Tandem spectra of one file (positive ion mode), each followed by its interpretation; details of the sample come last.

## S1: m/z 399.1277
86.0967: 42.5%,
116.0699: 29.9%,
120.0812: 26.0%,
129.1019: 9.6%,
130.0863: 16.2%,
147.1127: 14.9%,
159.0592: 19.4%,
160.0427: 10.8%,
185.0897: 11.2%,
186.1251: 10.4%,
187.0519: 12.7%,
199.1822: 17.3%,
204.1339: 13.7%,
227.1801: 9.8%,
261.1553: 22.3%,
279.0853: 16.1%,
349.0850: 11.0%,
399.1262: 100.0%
[M+Na]+ of C17H20N4O6; best candidate, uncertain: Riboflavin, Cc1cc2nc3c(=O)[nH]c(=O)nc-3n(CC(O)C(O)C(O)CO)c2cc1C. A better scan would help confirm this. Eluted at 3.0 min.
Peaks: 86.0967: C5H12N+; 116.0699: C5H10NO2+; 120.0812: C8H10N+; 129.1019: C6H13N2O+; 130.0863: C6H12NO2+; 147.1127: C6H15N2O2+; 185.0897: C6H14N2NaO3+; 186.1251: C11H17NNa+; 279.0853: C13H12N4NaO2+; 399.1262: C17H20N4NaO6+ precursor
Chance of each structure for C17H20N4O6 [M+Na]+: Riboflavin, Cc1cc2nc3c(=O)[nH]c(=O)nc-3n(CC(O)C(O)C(O)CO)c2cc1C (0.52); other (0.48)

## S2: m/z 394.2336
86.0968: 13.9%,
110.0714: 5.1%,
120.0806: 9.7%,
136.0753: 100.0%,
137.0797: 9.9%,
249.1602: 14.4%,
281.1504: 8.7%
Likely formula C20H31N3O5 ([M+H]+, ion C20H32N3O5+). Eluted at 3.2 min.
Peaks: 86.0968: C5H12N+; 110.0714: C5H8N3+; 120.0806: C8H10N+; 136.0753: C8H10NO+; 249.1602: C14H21N2O2+; 281.1504: C14H21N2O4+
Chance of each structure for C20H31N3O5 [M+H]+: Leu-Tyr-Val, CC(C)CC(N)C(=O)NC(Cc1ccc(O)cc1)C(=O)NC(C(=O)O)C(C)C (0.06); Tyr-Ile-Val, CCC(C)C(NC(=O)C(N)Cc1ccc(O)cc1)C(=O)NC(C(=O)O)C(C)C (0.04); other (0.90)

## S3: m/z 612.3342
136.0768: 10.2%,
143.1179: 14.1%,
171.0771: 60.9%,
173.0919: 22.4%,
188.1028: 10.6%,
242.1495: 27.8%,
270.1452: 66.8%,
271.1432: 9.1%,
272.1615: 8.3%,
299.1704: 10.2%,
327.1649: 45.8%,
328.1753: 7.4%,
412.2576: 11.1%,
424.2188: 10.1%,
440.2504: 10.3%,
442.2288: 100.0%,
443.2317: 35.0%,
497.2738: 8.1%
Tentative composition C27H46N7O9+. Eluted at 3.2 min.
Peaks: 143.1179: C7H15N2O+; 171.0771: C7H11N2O3+; 173.0919: C7H13N2O3+; 188.1028: C7H14N3O3+; 242.1495: C11H20N3O3+; 270.1452: C12H20N3O4+; 299.1704: C12H27O8+; 327.1649: C13H27O9+; 328.1753: C16H26NO6+; 424.2188: C19H30N5O6+; 440.2504: C20H34N5O6+; 442.2288: C19H32N5O7+

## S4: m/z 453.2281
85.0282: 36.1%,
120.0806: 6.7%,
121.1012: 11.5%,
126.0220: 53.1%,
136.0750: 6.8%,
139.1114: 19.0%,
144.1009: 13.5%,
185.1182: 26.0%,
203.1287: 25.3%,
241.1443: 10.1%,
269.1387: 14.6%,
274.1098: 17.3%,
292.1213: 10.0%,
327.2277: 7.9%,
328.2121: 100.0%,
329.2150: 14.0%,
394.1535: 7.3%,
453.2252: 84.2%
Likely formula C19H36N2O8S ([M+H]+, ion C19H37N2O8S+). Eluted at 3.2 min.
Peaks: 85.0282: C4H5O2+; 120.0806: C8H10N+; 121.1012: C9H13+; 126.0220: C2H8NO3S+; 136.0750: C8H10NO+; 139.1114: C9H15O+; 185.1182: C10H17O3+; 203.1287: C10H19O4+; 241.1443: C13H21O4+; 269.1387: C14H21O5+; 292.1213: C12H22NO5S+; 327.2277: C17H31N2O4+; 328.2121: C17H30NO5+; 394.1535: C16H28NO8S+ (C3H9N lost); 453.2252: C19H37N2O8S+ precursor
Chance of each structure for C19H36N2O8S [M+H]+: C[N+](C)(C)CC(CC(=O)[O-])OC(=O)CCCCCCCCC(=O)NCCS(=O)(=O)O (in silico) (0.21); other (0.79)

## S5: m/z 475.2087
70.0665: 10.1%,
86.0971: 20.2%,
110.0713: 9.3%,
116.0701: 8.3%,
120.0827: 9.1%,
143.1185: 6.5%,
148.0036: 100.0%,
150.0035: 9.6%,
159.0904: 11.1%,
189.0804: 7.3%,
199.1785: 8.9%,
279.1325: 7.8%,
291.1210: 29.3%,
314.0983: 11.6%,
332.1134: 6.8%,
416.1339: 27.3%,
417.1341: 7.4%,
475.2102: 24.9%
Likely formula C19H36N2O8S ([M+Na]+, ion C19H36N2NaO8S+). Another ion of the same compound would help confirm this. Eluted at 3.2 min.
Peaks: 86.0971: C5H12N+; 116.0701: C5H10NO2+; 143.1185: C7H15N2O+; 150.0035: C3H4NO6+; 279.1325: C12H20N2NaO4+; 332.1134: C12H23NNaO6S+; 416.1339: C16H27NNaO8S+ (C3H9N lost); 475.2102: C19H36N2NaO8S+ precursor

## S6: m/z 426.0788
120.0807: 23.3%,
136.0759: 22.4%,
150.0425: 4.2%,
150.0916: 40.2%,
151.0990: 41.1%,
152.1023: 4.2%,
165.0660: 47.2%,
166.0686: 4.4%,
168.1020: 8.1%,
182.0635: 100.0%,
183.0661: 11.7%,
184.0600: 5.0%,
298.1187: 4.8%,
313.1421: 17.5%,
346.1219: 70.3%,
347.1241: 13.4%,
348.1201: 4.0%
Likely formula C17H19N3O6S2 ([M+H]+, ion C17H20N3O6S2+). Eluted at 3.3 min.
Peaks: 120.0807: C8H10N+; 136.0759: C8H10NO+; 150.0916: C9H12NO+; 151.0990: C9H13NO+•; 165.0660: C8H9N2O2+; 168.1020: C9H14NO2+; 182.0635: C9H12NOS+; 184.0600: C8H10NO4+; 298.1187: C16H16N3O3+; 313.1421: C17H19N3O3+•; 346.1219: C17H20N3O3S+ (SO3 lost); 348.1201: C16H18N3O6+ (CH2S2 lost)

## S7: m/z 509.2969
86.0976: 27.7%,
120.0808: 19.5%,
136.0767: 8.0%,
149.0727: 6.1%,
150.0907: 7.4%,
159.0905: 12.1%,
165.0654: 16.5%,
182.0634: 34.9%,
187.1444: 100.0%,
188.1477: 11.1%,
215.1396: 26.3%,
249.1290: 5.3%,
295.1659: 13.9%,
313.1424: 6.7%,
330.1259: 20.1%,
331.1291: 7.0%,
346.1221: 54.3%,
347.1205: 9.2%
Likely formula C25H40N4O7 ([M+H]+, ion C25H41N4O7+). Likely class: Polypeptides. A better scan would help confirm this. Eluted at 3.3 min.
Peaks: 120.0808: C8H10N+; 136.0767: C8H10NO+; 150.0907: C9H12NO+; 165.0654: C8H9N2O2+; 187.1444: C9H19N2O2+; 215.1396: C10H19N2O3+; 295.1659: C15H23N2O4+
Chance of each structure for C25H40N4O7 [M+H]+: CCC(C)C(NC(=O)C(N)C(C)O)C(=O)NC(CC(C)C)C(=O)NC(Cc1ccc(O)cc1)C(=O)O (in silico) (0.06); CC(C)CC(NC(=O)C(CC(C)C)NC(=O)C(N)C(C)O)C(=O)NC(Cc1ccc(O)cc1)C(=O)O (in silico) (0.04); other (0.90)

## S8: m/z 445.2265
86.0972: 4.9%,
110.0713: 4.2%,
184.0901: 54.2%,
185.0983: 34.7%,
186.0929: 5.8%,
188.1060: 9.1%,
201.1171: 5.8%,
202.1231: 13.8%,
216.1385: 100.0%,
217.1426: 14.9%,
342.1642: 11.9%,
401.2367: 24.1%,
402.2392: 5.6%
Mass differences fit CO2 to 401.2367. Ranked ion formulas (unconfirmed): C23H33N4O3S+ (86% of fragment height). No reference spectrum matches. Eluted at 3.4 min.

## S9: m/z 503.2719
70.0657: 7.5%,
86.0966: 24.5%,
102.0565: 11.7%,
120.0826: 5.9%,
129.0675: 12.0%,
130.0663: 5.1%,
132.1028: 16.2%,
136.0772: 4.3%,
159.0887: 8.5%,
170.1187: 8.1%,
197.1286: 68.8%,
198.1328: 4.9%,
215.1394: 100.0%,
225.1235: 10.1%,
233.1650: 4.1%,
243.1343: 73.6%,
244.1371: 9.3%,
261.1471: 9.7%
[M+H]+ of C22H38N4O9; a weak lead is CC(C)CC(N)C(=O)NC(CCC(=O)O)C(=O)NC(CCC(=O)O)C(=O)NC(CC(C)C)C(=O)O or something close to it. Likely class: Polypeptides. Eluted at 3.4 min.
Peaks: 70.0657: C4H8N+; 86.0966: C5H12N+; 132.1028: C6H14NO2+; 170.1187: C9H16NO2+; 197.1286: C10H17N2O2+; 215.1394: C10H19N2O3+; 225.1235: C11H17N2O3+; 233.1650: C14H21N2O+; 243.1343: C11H19N2O4+
Chance of each structure for C22H38N4O9 [M+H]+: CC(C)CC(N)C(=O)NC(CCC(=O)O)C(=O)NC(CCC(=O)O)C(=O)NC(CC(C)C)C(=O)O (0.34); other (0.66)

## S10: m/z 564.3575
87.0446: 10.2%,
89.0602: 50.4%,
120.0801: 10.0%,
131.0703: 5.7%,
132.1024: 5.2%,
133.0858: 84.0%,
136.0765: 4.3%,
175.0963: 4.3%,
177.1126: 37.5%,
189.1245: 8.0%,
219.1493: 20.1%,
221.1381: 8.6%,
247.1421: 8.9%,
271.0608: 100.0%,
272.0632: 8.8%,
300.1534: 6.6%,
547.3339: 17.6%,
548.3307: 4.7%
The ion is C24H54NO13+. Likely class: Organooxygen compounds. Eluted at 3.5 min.
Peaks: 87.0446: C4H7O2+; 89.0602: C4H9O2+; 131.0703: C6H11O3+; 133.0858: C6H13O3+; 175.0963: C8H15O4+; 177.1126: C8H17O4+; 221.1381: C10H21O5+; 547.3339: C24H51O13+ (NH3 lost)

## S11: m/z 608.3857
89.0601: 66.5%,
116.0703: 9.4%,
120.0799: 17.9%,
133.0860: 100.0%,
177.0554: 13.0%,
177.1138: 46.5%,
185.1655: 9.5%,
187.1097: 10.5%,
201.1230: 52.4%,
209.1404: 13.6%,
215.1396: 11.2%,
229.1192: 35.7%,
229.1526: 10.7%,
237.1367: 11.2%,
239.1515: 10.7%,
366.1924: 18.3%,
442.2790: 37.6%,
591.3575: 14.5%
Likely HO-PEG13-OH, OCCOCCOCCOCCOCCOCCOCCOCCOCCOCCOCCOCCOCCO (C26H54O14, [M+NH4]+). Likely class: Organooxygen compounds. Eluted at 3.6 min.
Peaks: 89.0601: C4H9O2+; 133.0860: C6H13O3+; 177.0554: C10H9O3+; 209.1404: C12H19NO2+•; 237.1367: C13H19NO3+•; 239.1515: C13H21NO3+•; 591.3575: C26H55O14+ (NH3 lost)
Chance of each structure for C26H54O14 [M+NH4]+: HO-PEG13-OH, OCCOCCOCCOCCOCCOCCOCCOCCOCCOCCOCCOCCOCCO (0.85); other (0.15)

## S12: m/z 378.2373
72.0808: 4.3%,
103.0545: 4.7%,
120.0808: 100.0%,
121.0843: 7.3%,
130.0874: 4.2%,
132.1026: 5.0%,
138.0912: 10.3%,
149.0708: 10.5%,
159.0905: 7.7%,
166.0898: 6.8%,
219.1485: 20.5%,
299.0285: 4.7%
Likely formula C20H31N3O4 ([M+H]+, ion C20H32N3O4+). Eluted at 3.7 min.
Peaks: 72.0808: C4H10N+; 103.0545: C8H7+; 120.0808: C8H10N+; 132.1026: C6H14NO2+; 138.0912: C8H12NO+; 149.0708: C8H9N2O+; 219.1485: C13H19N2O+
Chance of each structure for C20H31N3O4 [M+H]+: Phe-Val-Ile, CCC(C)C(NC(=O)C(NC(=O)C(N)Cc1ccccc1)C(C)C)C(=O)O (0.08); Phe-Val-Leu, CC(C)CC(NC(=O)C(NC(=O)C(N)Cc1ccccc1)C(C)C)C(=O)O (0.05); Phe-Ile-Val, CCC(C)C(NC(=O)C(N)Cc1ccccc1)C(=O)NC(C(=O)O)C(C)C (0.03); other (0.84)

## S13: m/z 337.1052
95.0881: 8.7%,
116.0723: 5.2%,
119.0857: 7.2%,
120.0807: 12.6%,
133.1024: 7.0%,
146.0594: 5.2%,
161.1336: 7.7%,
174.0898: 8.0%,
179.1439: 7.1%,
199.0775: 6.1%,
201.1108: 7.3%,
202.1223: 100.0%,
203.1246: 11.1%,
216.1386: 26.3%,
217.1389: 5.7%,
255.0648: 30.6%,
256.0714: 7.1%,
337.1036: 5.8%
Likely siloxane background ion. A better scan would help confirm this. Eluted at 3.7 min.

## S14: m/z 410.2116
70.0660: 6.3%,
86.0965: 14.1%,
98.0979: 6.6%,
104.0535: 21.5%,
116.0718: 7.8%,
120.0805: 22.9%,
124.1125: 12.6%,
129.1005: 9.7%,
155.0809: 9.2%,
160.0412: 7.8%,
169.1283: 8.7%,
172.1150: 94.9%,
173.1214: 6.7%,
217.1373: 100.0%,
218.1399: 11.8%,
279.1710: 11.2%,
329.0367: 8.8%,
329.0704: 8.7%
Likely formula C20H31N3O4S ([M+H]+, ion C20H32N3O4S+). Eluted at 3.7 min.
Peaks: 70.0660: C4H8N+; 86.0965: C5H12N+; 104.0535: C4H10NS+; 120.0805: C8H10N+; 124.1125: C8H14N+; 155.0809: C7H11N2O2+; 172.1150: C9H18NS+; 217.1373: C10H21N2OS+; 279.1710: C15H23N2O3+
Chance of each structure for C20H31N3O4S [M+H]+: Met-Leu-Phe acetate salt, CSCCC(N)C(=O)NC(CC(C)C)C(=O)NC(Cc1ccccc1)C(=O)O (0.30); Met-Ile-Phe, CCC(C)C(NC(=O)C(N)CCSC)C(=O)NC(Cc1ccccc1)C(=O)O (0.10); other (0.60)

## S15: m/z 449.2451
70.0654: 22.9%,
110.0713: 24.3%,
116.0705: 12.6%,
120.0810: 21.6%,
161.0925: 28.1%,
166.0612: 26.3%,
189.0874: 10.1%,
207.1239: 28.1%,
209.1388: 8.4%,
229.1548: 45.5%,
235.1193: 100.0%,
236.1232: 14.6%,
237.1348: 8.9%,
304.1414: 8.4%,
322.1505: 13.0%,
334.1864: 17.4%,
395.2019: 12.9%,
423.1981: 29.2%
Reads as magnesium adduct ion (MgC17H37N4O8+). Eluted at 3.7 min.

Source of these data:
Organism or sample type: Acinonyx jubatus
Instrument: maXis
Health: healthy
Material: feces
Treatment: Special Beef diet
Dataset: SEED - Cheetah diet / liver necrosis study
